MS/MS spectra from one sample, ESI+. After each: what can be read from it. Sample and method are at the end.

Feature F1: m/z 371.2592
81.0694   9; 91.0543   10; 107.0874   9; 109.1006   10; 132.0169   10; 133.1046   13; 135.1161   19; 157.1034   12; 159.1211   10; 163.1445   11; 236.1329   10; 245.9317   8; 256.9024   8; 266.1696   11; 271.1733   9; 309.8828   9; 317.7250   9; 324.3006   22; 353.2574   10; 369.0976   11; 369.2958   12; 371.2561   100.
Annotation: Best ion formula, uncertain: C24H35O3+. This spectrum alone may not be enough to confirm it. It comes off at 367 s.

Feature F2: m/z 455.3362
82.9441   4; 111.0923   3; 115.0370   7 C3H8NaO3+; 137.0973   4; 140.0632   4; 173.0249   4; 179.1268   3; 239.2391   11; 257.2473   3; 282.2849   10; 313.2736   100 C19H37O3+ loss of C5H11NaO3; 314.2811   15; 314.3243   4; 315.2378   3; 315.2761   5; 395.2510   4; 436.2821   11; 444.6991   4; 453.2087   6; 453.4093   3; 453.7779   8; 455.3346   74 C24H48NaO6+ precursor.
Annotation: Best ion formula, uncertain: C24H48NaO6+. A better scan would help confirm this. It comes off at 384 s.

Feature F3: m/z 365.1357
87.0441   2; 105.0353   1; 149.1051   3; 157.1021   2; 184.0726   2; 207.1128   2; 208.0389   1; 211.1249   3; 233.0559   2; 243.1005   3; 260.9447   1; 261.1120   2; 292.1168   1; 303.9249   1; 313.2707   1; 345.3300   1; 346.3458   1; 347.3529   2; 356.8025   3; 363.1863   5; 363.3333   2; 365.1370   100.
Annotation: Fragments with one fitting formula: 157.1021 C12H13+, 87.0441 C4H7O2+. It comes off at 373 s.

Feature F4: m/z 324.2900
81.0700   3; 82.0656   3; 85.0265   2; 95.0851   3; 109.1072   2; 142.0746   3; 175.1546   2; 247.2338   2; 252.1899   2; 252.2687   15 C17H34N+ loss of C3H4O2; 253.2789   4; 264.2684   100 C18H34N+ loss of C2H4O2; 265.2470   4; 265.2724   18; 276.1477   2; 282.2804   6 C18H36NO+ loss of C2H2O; 294.2831   19; 295.2818   3; 297.7725   2; 306.2775   14 C20H36NO+ loss of H2O; 307.2780   4; 324.2897   22 C20H38NO2+ precursor.
Annotation: A weak lead: Cer 20:1;O2, C20H39NO3, [M+H-H2O]+. It comes off at 374 s.

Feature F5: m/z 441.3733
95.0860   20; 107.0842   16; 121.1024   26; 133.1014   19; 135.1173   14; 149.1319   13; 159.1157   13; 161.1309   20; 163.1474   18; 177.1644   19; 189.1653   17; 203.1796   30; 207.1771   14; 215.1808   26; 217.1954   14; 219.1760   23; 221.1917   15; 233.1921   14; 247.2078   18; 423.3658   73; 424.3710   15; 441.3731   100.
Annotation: Ion formula C30H49O2+; adduct and structure open. It comes off at 387 s.

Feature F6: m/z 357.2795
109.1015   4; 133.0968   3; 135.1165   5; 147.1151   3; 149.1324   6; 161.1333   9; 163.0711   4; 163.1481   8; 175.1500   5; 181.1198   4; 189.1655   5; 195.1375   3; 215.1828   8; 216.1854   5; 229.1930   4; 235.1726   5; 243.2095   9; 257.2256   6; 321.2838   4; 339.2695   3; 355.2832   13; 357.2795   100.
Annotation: Ion formula C24H37O2+; adduct and structure open. It comes off at 386 s.

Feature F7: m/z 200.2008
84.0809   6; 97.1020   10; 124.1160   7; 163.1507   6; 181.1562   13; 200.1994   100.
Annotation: C12H26NO+; most likely C12H25NO as [M+H]+. No structure assigned. It comes off at 382 s.

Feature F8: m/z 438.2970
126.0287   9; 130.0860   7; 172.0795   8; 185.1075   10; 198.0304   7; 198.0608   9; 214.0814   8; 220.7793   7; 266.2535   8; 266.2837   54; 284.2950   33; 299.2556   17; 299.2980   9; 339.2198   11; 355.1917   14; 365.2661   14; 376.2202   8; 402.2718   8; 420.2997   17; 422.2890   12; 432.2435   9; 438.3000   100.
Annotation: Ion formula C21H45NO6P+; adduct and structure open. A better scan would help confirm this. It comes off at 377 s.

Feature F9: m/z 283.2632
81.0708   36 C6H9+; 85.1023   67; 93.0698   21 C7H9+ loss of C11H26O2; 95.0836   25; 97.0637   20 C6H9O+ loss of C12H26O; 97.1012   64 C7H13+ loss of C11H22O2; 107.0854   34 C8H11+ loss of C10H24O2; 121.1018   26 C9H13+ loss of C9H22O2; 123.1153   23 C9H15+ loss of C9H20O2; 125.0955   17 C8H13O+ loss of C10H22O; 139.1109   29 C9H15O+ loss of C9H20O; 143.1067   37 C8H15O2+ loss of C10H20; 149.1344   41; 153.1201   18; 157.1219   16 C9H17O2+ loss of C9H18; 195.1735   20 C13H23O+ loss of C5H12O; 205.1923   16; 209.1883   21 C14H25O+ loss of C4H10O; 247.2416   97 C18H31+ loss of 2 H2O; 265.2531   100 C18H33O+ loss of H2O; 266.2527   28; 283.2594   37 C18H35O2+ precursor.
Annotation: A weak lead: FA 18:1, C18H34O2, [M+H]+. It comes off at 376 s.

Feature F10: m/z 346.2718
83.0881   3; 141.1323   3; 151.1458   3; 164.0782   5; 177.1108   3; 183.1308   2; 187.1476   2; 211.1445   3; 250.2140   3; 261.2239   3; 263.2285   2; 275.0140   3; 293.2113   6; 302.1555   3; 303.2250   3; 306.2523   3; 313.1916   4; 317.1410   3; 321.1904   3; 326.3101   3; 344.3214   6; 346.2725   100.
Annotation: Best ion formula, uncertain: C22H36NO2+. A better scan would help confirm this. It comes off at 381 s.

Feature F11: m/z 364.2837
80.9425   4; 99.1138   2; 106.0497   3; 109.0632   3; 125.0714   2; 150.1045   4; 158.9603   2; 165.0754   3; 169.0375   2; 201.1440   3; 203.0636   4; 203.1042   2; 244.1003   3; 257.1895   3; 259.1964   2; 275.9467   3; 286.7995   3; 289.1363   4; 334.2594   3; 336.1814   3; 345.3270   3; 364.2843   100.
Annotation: Ion formula C20H39NNaO3+; adduct and structure open. Another ion of the same compound would help confirm this. It comes off at 374 s.

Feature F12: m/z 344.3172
76.0402   6 C2H6NO2+; 78.0057   6; 102.0522   11; 105.0265   7; 107.9694   7; 163.0754   47; 164.0785   7; 178.9739   6; 195.0424   8; 223.1172   6; 254.2812   6; 266.2816   28 C18H36N+ loss of C2H6O3; 267.2891   7; 281.2244   8; 284.0912   6; 284.2921   19 C18H38NO+ loss of C2H4O2; 285.3013   8; 308.2895   8; 326.2724   27; 326.3048   100 C20H40NO2+ loss of H2O; 327.3141   18; 344.3211   26.
Annotation: A weak lead: Cer 20:0;O2, C20H41NO3, [M+H]+. It comes off at 385 s.

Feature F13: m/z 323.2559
83.0844   3 C6H11+; 85.1030   3; 97.0661   3; 97.1046   2; 113.1292   1; 125.0923   2 C6H14NaO+ loss of C12H22O2; 135.1162   1 C10H15+ loss of C8H21NaO3; 139.1113   2 C9H15O+ loss of C9H21NaO2; 149.1338   3; 157.1213   1 C9H17O2+ loss of C9H19NaO; 167.1457   2; 171.1360   3; 177.1647   2 C13H21+ loss of C5H15NaO3; 185.1509   1; 199.1671   2; 213.1882   3; 247.2416   8 C18H31+ loss of H5NaO3; 265.2516   10; 266.2597   1; 283.2646   27 C18H35O2+ loss of HNaO; 284.2655   2; 323.2552   100 C18H36NaO3+ precursor.
Annotation: Best ion formula, uncertain: C18H36NaO3+. It comes off at 377 s.

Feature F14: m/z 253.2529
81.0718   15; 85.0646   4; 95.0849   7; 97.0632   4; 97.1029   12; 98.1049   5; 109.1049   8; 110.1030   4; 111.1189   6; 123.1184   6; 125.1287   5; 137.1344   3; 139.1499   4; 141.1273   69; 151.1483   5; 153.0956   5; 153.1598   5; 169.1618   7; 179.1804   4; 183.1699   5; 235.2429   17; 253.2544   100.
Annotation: Losses from the precursor: H2O to 235.2429. Candidate ion formulas, none certain: C17H33O+ (38% of fragment height). Under C17H33O+: assigned ions: 235.2429 C17H31+, 179.1804 C13H23+, 151.1483 C11H19+, 141.1273 C9H17O+, 95.0849 C7H11+, 85.0646 C5H9O+. It comes off at 389 s.

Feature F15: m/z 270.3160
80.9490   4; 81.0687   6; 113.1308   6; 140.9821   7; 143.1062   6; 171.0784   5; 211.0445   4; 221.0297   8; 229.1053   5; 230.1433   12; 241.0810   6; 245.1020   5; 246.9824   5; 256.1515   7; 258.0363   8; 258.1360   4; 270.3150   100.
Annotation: Best ion formula, uncertain: C18H40N+. It comes off at 392 s.

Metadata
Organism or sample type: Homo sapiens
MS platform: impact
This injection: time: day 12; extract: ethanol-water (9:1); material: feces; method: C18 reverse phase, ESI positive, Maxis Impact HD; clinical group: healthy
Project: Malawi Legume Study
Keywords: Stool, metabolomics
